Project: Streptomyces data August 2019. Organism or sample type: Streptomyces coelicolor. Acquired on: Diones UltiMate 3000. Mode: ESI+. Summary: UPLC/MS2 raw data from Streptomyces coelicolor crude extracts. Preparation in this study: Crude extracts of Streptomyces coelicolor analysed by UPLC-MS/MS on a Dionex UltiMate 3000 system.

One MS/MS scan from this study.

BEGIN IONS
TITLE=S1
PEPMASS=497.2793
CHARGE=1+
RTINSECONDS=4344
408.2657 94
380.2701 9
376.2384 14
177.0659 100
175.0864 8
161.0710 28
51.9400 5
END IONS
Ranked ion formulas (unconfirmed): C27H37N4O5+, score 0.08. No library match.
